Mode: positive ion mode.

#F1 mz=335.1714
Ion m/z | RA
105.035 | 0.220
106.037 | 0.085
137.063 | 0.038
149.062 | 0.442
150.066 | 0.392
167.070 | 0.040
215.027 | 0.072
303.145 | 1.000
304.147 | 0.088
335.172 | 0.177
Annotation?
Ion formula probably C21H23N2O2+. Some main peaks are unassigned, so the spectrum may be mixed. Elutes at 147 s.

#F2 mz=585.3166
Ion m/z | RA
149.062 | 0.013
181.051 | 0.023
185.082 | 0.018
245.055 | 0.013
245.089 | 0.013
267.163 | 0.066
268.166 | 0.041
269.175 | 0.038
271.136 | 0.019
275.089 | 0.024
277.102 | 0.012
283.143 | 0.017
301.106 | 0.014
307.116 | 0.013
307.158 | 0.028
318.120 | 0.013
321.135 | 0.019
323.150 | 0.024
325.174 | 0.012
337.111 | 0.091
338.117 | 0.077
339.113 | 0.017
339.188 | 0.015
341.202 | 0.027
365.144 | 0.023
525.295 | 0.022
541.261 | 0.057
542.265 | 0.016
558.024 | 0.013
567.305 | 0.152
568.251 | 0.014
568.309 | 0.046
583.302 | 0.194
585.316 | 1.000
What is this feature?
Neutral losses: H2O to 567.305, C2H4O2 to 525.295. Formula candidates: C32H45N2O8+ 0.31. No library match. Elutes at 195 s.

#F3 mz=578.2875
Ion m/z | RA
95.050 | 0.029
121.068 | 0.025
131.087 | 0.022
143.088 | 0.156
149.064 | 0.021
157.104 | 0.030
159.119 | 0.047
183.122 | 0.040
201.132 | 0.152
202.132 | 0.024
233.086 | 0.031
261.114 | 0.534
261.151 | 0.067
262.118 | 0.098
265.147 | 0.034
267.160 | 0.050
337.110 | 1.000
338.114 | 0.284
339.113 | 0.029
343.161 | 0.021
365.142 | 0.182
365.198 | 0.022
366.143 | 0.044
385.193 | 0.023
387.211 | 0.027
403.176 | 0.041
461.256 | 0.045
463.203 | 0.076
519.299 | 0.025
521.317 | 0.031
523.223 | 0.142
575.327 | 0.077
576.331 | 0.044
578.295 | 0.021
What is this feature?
Ion formula probably C26H44NO13+. This scan alone may not settle the call. Elutes at 306 s.
Peak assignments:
- m/z 159.119 C12H15+
- m/z 261.114 C15H17O4+
- m/z 261.151 C16H21O3+
- m/z 267.160 C15H23O4+
- m/z 337.110 C13H21O10+
- m/z 365.142 C15H25O10+

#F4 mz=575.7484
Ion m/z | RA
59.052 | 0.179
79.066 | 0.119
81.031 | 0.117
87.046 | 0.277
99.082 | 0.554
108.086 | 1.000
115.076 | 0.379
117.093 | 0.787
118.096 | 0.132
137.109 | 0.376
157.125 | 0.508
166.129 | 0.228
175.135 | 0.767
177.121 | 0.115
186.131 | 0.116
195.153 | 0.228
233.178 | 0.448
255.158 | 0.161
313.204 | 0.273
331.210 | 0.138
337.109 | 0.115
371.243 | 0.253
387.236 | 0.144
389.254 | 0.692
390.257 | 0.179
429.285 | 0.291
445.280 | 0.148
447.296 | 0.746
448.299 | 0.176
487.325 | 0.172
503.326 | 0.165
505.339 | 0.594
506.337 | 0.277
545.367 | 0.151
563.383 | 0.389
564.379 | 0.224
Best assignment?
Fragments with one fitting formula: 137.109 C8H13N2+, 117.093 C6H13O2+, 87.046 C4H7O2+. Formula: undetermined. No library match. Elutes at 613 s.

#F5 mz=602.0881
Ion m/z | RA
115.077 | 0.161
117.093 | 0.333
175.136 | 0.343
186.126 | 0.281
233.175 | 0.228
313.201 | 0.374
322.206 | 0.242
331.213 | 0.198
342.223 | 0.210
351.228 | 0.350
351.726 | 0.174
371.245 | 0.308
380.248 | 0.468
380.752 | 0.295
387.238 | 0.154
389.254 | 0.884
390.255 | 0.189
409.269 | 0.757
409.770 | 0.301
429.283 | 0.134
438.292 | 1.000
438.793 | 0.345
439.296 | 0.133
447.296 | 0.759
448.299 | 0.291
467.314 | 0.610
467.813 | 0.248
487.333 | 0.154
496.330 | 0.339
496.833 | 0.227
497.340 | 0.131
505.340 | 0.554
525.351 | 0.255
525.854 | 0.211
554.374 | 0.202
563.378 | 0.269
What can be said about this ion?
Fragments with one fitting formula: 117.093 C6H13O2+, 115.077 C6H11O2+. Formula: undetermined. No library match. Elutes at 626 s.

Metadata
Source: Homo sapiens
MS platform: maXis
Preparation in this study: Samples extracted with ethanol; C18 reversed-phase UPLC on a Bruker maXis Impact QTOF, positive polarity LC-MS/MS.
Sample: clinical group: healthy late preterm infant; material: skin swab; method: C18 RP-UPLC maXis Impact positive mode
Repository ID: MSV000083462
